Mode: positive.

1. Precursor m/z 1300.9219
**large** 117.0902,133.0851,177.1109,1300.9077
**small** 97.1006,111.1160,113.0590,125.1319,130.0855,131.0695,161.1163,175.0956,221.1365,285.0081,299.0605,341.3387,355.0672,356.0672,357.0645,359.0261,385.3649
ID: By mass alone: 161.1163 C8H17O3+, 133.0851 C6H13O3+, 131.0695 C6H11O3+, 117.0902 C6H13O2+, 113.0590 C6H9O2+, 111.1160 C8H15+, 97.1006 C7H13+. Often a marker: 133.0851 (polyethylene glycol unit); isomers are possible. No confident formula. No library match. tR 12.1 min.

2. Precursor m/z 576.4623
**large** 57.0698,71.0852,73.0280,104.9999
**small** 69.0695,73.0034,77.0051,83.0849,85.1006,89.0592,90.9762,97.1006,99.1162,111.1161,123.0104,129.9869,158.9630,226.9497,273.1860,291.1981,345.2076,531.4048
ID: Likely formula C32H62O5S ([M+NH4]+, ion C32H66NO5S+). Class: Carboxylic acids and derivatives. (p = 0.90). tR 12.9 min.
Candidates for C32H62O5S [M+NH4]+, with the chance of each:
- 20% CCCCCCCCCCCCCCOC(=O)CCS(=O)CCC(=O)OCCCCCCCCCCCC (in silico)
- 80% not listed
Peak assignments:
- m/z 57.0698 C4H9+
- m/z 69.0695 C5H9+
- m/z 71.0852 C5H11+
- m/z 73.0280 C3H5O2+
- m/z 77.0051 C2H5OS+
- m/z 83.0849 C6H11+
- m/z 85.1006 C6H13+
- m/z 97.1006 C7H13+
- m/z 104.9999 C3H5O2S+
- m/z 111.1161 C8H15+
- m/z 123.0104 C3H7O3S+
- m/z 273.1860 C15H29O2S+
- m/z 291.1981 C15H31O3S+
- m/z 531.4048 C30H59O5S+ (C2H7N lost)

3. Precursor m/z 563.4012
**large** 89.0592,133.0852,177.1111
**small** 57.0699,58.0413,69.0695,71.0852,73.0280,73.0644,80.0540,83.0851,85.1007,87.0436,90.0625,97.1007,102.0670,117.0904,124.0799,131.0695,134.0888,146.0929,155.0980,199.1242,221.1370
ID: By mass alone: 133.0852 C6H13O3+, 117.0904 C6H13O2+, 89.0592 C4H9O2+, 87.0436 C4H7O2+, 85.1007 C6H13+, 73.0644 C4H9O+, 73.0280 C3H5O2+, 71.0852 C5H11+, 57.0699 C4H9+. Often a marker: 133.0852 (polyethylene glycol unit), 89.0592 (polyethylene glycol unit); isomers are possible. No confident formula. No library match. tR 12.1 min.

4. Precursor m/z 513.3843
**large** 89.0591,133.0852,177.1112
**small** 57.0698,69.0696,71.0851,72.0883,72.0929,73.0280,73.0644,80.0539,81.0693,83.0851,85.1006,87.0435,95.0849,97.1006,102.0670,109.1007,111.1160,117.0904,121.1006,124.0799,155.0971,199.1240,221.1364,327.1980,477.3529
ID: By mass alone: 133.0852 C6H13O3+, 97.1006 C7H13+, 89.0591 C4H9O2+, 87.0435 C4H7O2+, 85.1006 C6H13+, 83.0851 C6H11+, 73.0644 C4H9O+, 73.0280 C3H5O2+, 71.0851 C5H11+, 57.0698 C4H9+. Often a marker: 133.0852 (polyethylene glycol unit), 89.0591 (polyethylene glycol unit); isomers are possible. No confident formula. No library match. tR 11.7 min.

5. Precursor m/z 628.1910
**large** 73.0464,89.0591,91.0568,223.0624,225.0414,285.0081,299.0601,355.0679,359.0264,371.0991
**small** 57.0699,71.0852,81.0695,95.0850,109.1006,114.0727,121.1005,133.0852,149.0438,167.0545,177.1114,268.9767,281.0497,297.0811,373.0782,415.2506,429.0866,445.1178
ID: Likely siloxane background ion. (p = 0.95). tR 11.7 min.

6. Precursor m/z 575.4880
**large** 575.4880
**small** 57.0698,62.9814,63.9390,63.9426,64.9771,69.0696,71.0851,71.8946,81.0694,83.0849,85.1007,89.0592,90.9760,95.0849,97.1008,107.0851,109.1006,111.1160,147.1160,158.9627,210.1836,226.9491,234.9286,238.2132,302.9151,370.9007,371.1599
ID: The ion is C34H68KN2O2+. This ion alone may not settle the call. tR 12.9 min.

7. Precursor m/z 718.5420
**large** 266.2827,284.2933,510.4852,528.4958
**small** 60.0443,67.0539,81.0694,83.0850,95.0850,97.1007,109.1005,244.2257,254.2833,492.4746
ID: Likely formula C39H75NO10 ([M+H]+, ion C39H76NO10+). Class: Sphingolipids. (p = 0.93). tR 12.8 min.
Candidates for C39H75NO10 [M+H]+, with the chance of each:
- 16% CCCCCCCCCCCCCCCC(O)C(COC1OC(C(=O)OC)C(O)C(O)C1O)NC(=O)C(O)CCCCCCCCCCCC
- 84% not listed
Peak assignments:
- m/z 60.0443 C2H6NO+
- m/z 81.0694 C6H9+
- m/z 83.0850 C6H11+
- m/z 95.0850 C7H11+
- m/z 97.1007 C7H13+
- m/z 109.1005 C8H13+
- m/z 244.2257 C14H30NO2+
- m/z 266.2827 C18H36N+
- m/z 284.2933 C18H38NO+
- m/z 492.4746 C32H62NO2+
- m/z 510.4852 C32H64NO3+
- m/z 528.4958 C32H66NO4+ (C7H10O6 lost)

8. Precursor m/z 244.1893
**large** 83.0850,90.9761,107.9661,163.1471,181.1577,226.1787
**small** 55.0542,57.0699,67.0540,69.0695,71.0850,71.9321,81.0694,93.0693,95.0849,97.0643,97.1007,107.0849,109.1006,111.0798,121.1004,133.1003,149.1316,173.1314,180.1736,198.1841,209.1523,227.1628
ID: Likely formula C13H25NO3 ([M+H]+, ion C13H26NO3+). (p = 0.96). tR 12.4 min.
Candidates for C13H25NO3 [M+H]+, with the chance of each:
- 12% 13-amino-13-oxotridecanoic acid, NC(=O)CCCCCCCCCCCC(=O)O (in silico)
- 88% not listed
Peak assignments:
- m/z 55.0542 C4H7+ (C9H19NO3 lost)
- m/z 57.0699 C4H9+ (C9H17NO3 lost)
- m/z 67.0540 C5H7+ (C8H19NO3 lost)
- m/z 69.0695 C5H9+ (C8H17NO3 lost)
- m/z 81.0694 C6H9+ (C7H17NO3 lost)
- m/z 83.0850 C6H11+ (C7H15NO3 lost)
- m/z 93.0693 C7H9+ (C6H17NO3 lost)
- m/z 95.0849 C7H11+ (C6H15NO3 lost)
- m/z 97.0643 C6H9O+ (C7H17NO2 lost)
- m/z 97.1007 C7H13+ (C6H13NO3 lost)
- m/z 107.0849 C8H11+ (C5H15NO3 lost)
- m/z 111.0798 C7H11O+ (C6H15NO2 lost)
- m/z 121.1004 C9H13+ (C4H13NO3 lost)
- m/z 163.1471 C12H19+ (CH7NO3 lost)
- m/z 173.1314 C13H17+ (H9NO3 lost)
- m/z 180.1736 C12H22N+ (CH2O2 + H2O lost)
- m/z 181.1577 C12H21O+ (CH5NO2 lost)
- m/z 198.1841 C12H24NO+ (CH2O2 lost)
- m/z 209.1523 C13H21O2+ (H2O + NH3 lost)
- m/z 226.1787 C13H24NO2+ (H2O lost)

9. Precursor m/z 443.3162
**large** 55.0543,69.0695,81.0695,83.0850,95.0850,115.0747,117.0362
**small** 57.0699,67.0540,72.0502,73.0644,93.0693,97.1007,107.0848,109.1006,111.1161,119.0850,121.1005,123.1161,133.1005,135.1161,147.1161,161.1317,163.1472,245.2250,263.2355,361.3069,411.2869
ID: Tentative composition C25H47O4S+. (p = 0.65). tR 11.8 min.
Peak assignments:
- m/z 55.0543 C4H7+
- m/z 57.0699 C4H9+
- m/z 67.0540 C5H7+
- m/z 69.0695 C5H9+
- m/z 73.0644 C4H9O+
- m/z 81.0695 C6H9+
- m/z 83.0850 C6H11+
- m/z 93.0693 C7H9+
- m/z 95.0850 C7H11+
- m/z 97.1007 C7H13+
- m/z 107.0848 C8H11+
- m/z 109.1006 C8H13+
- m/z 111.1161 C8H15+
- m/z 115.0747 C6H11O2+
- m/z 117.0362 C5H9OS+
- m/z 119.0850 C9H11+
- m/z 121.1005 C9H13+
- m/z 123.1161 C9H15+
- m/z 133.1005 C10H13+
- m/z 135.1161 C10H15+
- m/z 147.1161 C11H15+
- m/z 161.1317 C12H17+
- m/z 163.1472 C12H19+
- m/z 245.2250 C18H29+ (C7H18O4S lost)
- m/z 263.2355 C18H31O+ (C7H16O3S lost)

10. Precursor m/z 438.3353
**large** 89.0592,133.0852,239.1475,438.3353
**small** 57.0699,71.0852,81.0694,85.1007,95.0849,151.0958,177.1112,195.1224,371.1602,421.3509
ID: By mass alone: 151.0958 C6H15O4+, 133.0852 C6H13O3+, 89.0592 C4H9O2+, 71.0852 C5H11+, 57.0699 C4H9+. Often a marker: 133.0852 (polyethylene glycol unit), 89.0592 (polyethylene glycol unit); isomers are possible. No confident formula. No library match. tR 11.9 min.

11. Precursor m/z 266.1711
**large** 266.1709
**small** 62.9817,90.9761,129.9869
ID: The ion is C13H25NNaO3+. This ion alone may not settle the call. tR 11.9 min.

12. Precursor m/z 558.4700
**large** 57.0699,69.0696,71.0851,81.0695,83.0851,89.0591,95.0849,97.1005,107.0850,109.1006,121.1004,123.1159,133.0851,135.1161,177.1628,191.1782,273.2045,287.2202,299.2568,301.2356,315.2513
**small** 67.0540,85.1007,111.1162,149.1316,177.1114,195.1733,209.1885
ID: Likely formula C32H60O6 ([M+NH4]+, ion C32H64NO6+). (p = 0.86). tR 12.9 min.
Peak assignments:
- m/z 57.0699 C4H9+
- m/z 67.0540 C5H7+
- m/z 69.0696 C5H9+
- m/z 71.0851 C5H11+
- m/z 81.0695 C6H9+
- m/z 83.0851 C6H11+
- m/z 85.1007 C6H13+
- m/z 95.0849 C7H11+
- m/z 97.1005 C7H13+
- m/z 107.0850 C8H11+
- m/z 109.1006 C8H13+
- m/z 111.1162 C8H15+
- m/z 121.1004 C9H13+
- m/z 123.1159 C9H15+
- m/z 135.1161 C10H15+
- m/z 149.1316 C11H17+
- m/z 177.1628 C13H21+
- m/z 191.1782 C14H23+
- m/z 195.1733 C13H23O+
- m/z 209.1885 C14H25O+
- m/z 273.2045 C15H29O4+
- m/z 287.2202 C16H31O4+
- m/z 299.2568 C18H35O3+
- m/z 301.2356 C17H33O4+
- m/z 315.2513 C18H35O4+

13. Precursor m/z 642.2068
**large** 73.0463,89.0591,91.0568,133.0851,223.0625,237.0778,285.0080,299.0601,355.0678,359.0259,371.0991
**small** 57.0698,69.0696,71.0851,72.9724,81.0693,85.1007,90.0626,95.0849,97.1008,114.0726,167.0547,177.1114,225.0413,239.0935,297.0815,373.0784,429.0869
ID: Likely siloxane background ion. (p = 0.95). tR 12.4 min.

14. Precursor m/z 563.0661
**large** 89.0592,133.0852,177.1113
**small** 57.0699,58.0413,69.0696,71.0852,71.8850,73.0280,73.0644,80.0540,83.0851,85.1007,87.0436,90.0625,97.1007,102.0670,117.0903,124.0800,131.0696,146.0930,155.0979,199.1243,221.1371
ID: By mass alone: 133.0852 C6H13O3+, 117.0903 C6H13O2+, 89.0592 C4H9O2+, 87.0436 C4H7O2+, 85.1007 C6H13+, 73.0644 C4H9O+, 73.0280 C3H5O2+, 71.0852 C5H11+, 57.0699 C4H9+. Often a marker: 133.0852 (polyethylene glycol unit), 89.0592 (polyethylene glycol unit); isomers are possible. No confident formula. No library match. tR 12.1 min.

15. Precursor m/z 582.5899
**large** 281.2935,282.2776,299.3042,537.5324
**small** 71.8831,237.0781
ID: Tentatively N-[2-(hexadecanoylamino)ethyl]octadecanamide, CCCCCCCCCCCCCCCCCC(=O)NCCNC(=O)CCCCCCCCCCCCCCC or a related isomer (C36H72N2O2, [M+NH4]+). (p = 0.65). tR 12.7 min.
Candidates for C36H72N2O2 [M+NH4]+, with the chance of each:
- 65% N-[2-(hexadecanoylamino)ethyl]octadecanamide, CCCCCCCCCCCCCCCCCC(=O)NCCNC(=O)CCCCCCCCCCCCCCC
- 35% not listed
Peak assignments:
- m/z 281.2935 C18H37N2+
- m/z 282.2776 C18H36NO+
- m/z 299.3042 C18H39N2O+
- m/z 537.5324 C34H69N2O2+ (C2H7N lost)

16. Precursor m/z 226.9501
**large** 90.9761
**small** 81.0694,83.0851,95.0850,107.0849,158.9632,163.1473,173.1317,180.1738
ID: Probably not a sample metabolite as such: salt cluster ion, C3H3O6Na4+. (p = 0.97). tR 12.1 min.

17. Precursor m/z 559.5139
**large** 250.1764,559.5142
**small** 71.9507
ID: Likely formula C34H68N2O2 ([M+Na]+, ion C34H68N2NaO2+). This ion alone may not settle the call. (p = 0.72). tR 11.9 min.
Peak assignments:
- m/z 250.1764 C13H25NNaO2+
- m/z 559.5142 C34H68N2NaO2+ precursor

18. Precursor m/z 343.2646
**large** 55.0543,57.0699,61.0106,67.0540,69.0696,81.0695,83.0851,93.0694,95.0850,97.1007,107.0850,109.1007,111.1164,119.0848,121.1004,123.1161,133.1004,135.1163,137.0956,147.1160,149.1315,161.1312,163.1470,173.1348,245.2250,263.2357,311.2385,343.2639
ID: Tentative composition C20H39O2S+. (p = 0.56). tR 11.8 min.
Peak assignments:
- m/z 55.0543 C4H7+
- m/z 57.0699 C4H9+
- m/z 61.0106 C2H5S+
- m/z 67.0540 C5H7+
- m/z 69.0696 C5H9+
- m/z 81.0695 C6H9+
- m/z 83.0851 C6H11+
- m/z 93.0694 C7H9+
- m/z 95.0850 C7H11+
- m/z 97.1007 C7H13+
- m/z 107.0850 C8H11+
- m/z 109.1007 C8H13+
- m/z 111.1164 C8H15+
- m/z 119.0848 C9H11+
- m/z 121.1004 C9H13+
- m/z 123.1161 C9H15+
- m/z 133.1004 C10H13+
- m/z 135.1163 C10H15+
- m/z 137.0956 C9H13O+
- m/z 147.1160 C11H15+ (C9H24O2S lost)
- m/z 149.1315 C11H17+ (C9H22O2S lost)
- m/z 161.1312 C12H17+ (C8H22O2S lost)
- m/z 163.1470 C12H19+ (C8H20O2S lost)
- m/z 173.1348 C10H21S+ (C10H18O2 lost)
- m/z 245.2250 C18H29+ (C2H10O2S lost)
- m/z 263.2357 C18H31O+ (C2H8OS lost)
- m/z 311.2385 C19H35OS+ (CH4O lost)
- m/z 343.2639 C20H39O2S+ precursor

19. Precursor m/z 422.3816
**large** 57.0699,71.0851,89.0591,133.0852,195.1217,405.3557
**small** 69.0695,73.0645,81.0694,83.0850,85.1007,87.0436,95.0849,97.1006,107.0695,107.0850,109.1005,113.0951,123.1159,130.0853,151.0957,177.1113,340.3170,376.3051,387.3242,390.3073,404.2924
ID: Tentatively 2-[2-[2-(2-pentadecoxyethoxy)ethoxy]ethoxy]ethanol, CCCCCCCCCCCCCCCOCCOCCOCCOCCO or a related isomer (C23H48O5, [M+NH4]+). Class: Organooxygen compounds. (p = 0.69). tR 11.6 min.
Candidates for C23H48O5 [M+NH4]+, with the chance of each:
- 69% 2-[2-[2-(2-pentadecoxyethoxy)ethoxy]ethoxy]ethanol, CCCCCCCCCCCCCCCOCCOCCOCCOCCO
- 31% not listed
Peak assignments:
- m/z 57.0699 C4H9+
- m/z 69.0695 C5H9+
- m/z 71.0851 C5H11+
- m/z 81.0694 C6H9+
- m/z 83.0850 C6H11+
- m/z 85.1007 C6H13+
- m/z 87.0436 C4H7O2+
- m/z 95.0849 C7H11+
- m/z 97.1006 C7H13+
- m/z 107.0695 C4H11O3+
- m/z 109.1005 C8H13+
- m/z 123.1159 C9H15+
- m/z 151.0957 C6H15O4+
- m/z 195.1217 C8H19O5+
- m/z 405.3557 C23H49O5+ (NH3 lost)

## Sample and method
Listed for the study as a whole: environmental samples, Synechococcus
Acquired on: Q Exactive Plus
Preparation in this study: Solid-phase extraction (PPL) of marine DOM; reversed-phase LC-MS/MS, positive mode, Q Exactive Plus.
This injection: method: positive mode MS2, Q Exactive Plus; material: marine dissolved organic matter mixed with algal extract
Dataset: DOM Inter-Laboratory-LCMS-2021-Lab030
